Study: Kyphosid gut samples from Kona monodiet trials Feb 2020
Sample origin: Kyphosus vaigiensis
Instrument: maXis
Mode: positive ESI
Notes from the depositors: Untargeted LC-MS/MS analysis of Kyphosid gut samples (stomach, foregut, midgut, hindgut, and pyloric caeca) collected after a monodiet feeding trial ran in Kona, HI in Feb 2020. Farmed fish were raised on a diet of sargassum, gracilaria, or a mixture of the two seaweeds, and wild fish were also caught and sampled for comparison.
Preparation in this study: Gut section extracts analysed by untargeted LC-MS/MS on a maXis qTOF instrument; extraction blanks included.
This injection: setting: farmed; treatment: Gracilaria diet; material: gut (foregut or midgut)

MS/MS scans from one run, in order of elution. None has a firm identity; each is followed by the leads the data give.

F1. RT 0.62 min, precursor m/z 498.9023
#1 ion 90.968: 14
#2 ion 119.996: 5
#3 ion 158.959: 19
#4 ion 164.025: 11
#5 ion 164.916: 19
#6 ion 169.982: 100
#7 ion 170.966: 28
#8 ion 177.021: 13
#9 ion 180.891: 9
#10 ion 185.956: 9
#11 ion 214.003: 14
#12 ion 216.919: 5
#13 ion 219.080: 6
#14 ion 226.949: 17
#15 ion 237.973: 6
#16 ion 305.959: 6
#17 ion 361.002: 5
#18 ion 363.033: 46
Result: Reads as inorganic or metal-containing ion.

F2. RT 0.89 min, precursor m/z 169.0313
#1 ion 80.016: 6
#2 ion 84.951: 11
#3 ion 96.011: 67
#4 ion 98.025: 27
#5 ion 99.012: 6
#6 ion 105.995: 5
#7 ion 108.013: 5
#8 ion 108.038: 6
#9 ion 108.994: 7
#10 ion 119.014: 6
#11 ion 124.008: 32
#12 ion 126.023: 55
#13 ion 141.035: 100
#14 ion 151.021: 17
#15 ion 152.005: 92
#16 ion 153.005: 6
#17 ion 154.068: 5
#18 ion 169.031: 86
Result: Precursor loses NH3 to 152.005, H2O to 151.021. No confident formula. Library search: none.

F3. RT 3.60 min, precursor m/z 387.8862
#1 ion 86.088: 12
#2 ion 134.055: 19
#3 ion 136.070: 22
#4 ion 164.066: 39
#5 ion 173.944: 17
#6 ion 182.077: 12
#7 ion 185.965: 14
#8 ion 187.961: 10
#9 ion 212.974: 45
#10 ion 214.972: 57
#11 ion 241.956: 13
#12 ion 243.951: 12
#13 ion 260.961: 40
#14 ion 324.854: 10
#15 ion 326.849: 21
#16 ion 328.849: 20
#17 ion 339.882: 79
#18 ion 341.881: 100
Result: Precursor loses CH2O2 to 341.881, CH4S to 339.882. No confident formula. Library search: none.

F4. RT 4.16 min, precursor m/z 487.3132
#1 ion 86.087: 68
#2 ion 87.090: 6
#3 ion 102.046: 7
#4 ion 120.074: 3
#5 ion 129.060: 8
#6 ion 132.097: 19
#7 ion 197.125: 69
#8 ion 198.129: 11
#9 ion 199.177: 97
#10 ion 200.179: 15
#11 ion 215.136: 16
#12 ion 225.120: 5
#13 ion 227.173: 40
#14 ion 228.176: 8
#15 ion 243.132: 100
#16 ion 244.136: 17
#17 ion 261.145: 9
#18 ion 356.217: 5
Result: Likely formula C23H42N4O7 ([M+H]+, ion C23H43N4O7+).

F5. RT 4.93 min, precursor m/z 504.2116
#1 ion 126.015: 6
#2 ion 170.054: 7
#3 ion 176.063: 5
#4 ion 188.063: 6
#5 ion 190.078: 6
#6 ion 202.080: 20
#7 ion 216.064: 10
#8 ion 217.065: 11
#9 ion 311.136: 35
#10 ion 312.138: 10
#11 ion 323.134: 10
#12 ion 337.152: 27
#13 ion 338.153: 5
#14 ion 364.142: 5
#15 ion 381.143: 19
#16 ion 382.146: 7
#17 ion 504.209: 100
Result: Likely formula C26H31N3O6 ([M+Na]+, ion C26H31N3NaO6+). This ion alone may not settle the call.
Peak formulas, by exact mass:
- 504.209 C26H31N3NaO6+ precursor
- 337.152 C18H22N2NaO3+
- 323.134 C14H22NNaO6+•
- 311.136 C16H20N2NaO3+
- 217.065 C16H9O+
- 216.064 C10H11NNaO3+
- 202.080 C5H13N3NaO4+
- 190.078 C15H10+•
- 188.063 C15H8+•
- 176.063 C14H8+•
- 170.054 C4H9N3NaO3+

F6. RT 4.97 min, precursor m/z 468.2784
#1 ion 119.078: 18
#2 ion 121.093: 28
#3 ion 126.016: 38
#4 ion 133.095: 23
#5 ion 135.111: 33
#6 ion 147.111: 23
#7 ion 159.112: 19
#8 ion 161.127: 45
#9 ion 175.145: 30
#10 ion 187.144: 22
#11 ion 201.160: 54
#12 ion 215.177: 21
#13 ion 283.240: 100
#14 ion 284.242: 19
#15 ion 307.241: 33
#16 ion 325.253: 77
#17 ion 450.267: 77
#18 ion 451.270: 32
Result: Ion formula C25H42NO5S+; adduct and structure open. A better scan would help confirm this.

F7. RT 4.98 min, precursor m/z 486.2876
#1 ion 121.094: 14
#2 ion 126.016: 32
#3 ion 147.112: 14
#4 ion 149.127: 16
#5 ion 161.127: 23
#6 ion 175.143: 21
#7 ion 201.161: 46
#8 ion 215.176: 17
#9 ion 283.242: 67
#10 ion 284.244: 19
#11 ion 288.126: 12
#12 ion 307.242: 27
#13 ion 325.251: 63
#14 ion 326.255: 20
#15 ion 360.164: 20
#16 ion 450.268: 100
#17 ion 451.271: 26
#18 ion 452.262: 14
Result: [M+H]+ of C25H43NO6S; probably CC(CC(=O)NCCS(=O)(=O)O)C1CCC2C3C(O)CC4CC(O)CCC4(C)C3CCC12C or a near isomer. A better scan would help confirm this.
Possible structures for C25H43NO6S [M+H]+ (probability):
- CC(CC(=O)NCCS(=O)(=O)O)C1CCC2C1C(C)CC1C2C(O)CC2CC(O)CCC21C 0.17
- CC(CC(=O)NCCS(=O)(=O)O)C1CCC2C3C(O)CC4CC(O)CCC4(C)C3CCC12C 0.16
- CC12CCC(O)CC1CCC1C2CC(O)C2(C)C(CCCC(=O)NCCS(=O)(=O)O)CCC12 0.05
- not listed 0.62
Peak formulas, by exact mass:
- 450.268 C25H40NO4S+ (loss of 2 H2O)
- 325.251 C23H33O+
- 307.242 C23H31+
- 288.126 C13H22NO4S+
- 283.242 C21H31+

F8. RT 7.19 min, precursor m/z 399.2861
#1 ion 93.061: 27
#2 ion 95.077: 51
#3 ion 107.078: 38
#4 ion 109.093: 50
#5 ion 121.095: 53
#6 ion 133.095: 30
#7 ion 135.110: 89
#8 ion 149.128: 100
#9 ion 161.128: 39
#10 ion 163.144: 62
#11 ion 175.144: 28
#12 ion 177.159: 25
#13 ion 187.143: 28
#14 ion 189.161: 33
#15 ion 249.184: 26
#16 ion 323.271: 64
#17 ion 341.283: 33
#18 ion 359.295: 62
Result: Ion formula C24H40NaO3+; adduct and structure open. Some main peaks are unassigned, so the spectrum may be mixed.

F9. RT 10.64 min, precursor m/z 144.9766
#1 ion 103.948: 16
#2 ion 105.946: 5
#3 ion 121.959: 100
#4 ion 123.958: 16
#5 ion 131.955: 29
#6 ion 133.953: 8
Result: Reads as inorganic or metal-containing ion.

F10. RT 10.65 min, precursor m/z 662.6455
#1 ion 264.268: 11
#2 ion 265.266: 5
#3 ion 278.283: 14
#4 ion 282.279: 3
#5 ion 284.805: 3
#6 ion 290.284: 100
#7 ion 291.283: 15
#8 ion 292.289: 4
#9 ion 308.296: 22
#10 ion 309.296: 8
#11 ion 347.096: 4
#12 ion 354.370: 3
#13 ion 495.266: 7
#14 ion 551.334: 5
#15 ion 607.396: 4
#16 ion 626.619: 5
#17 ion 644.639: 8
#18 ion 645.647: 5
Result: Tentatively the lipid Cer 43:2;O2 (C43H83NO3, [M+H]+).
Peak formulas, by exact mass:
- 308.296 C20H38NO+
- 290.284 C20H36N+
- 278.283 C19H36N+
- 264.268 C18H34N+
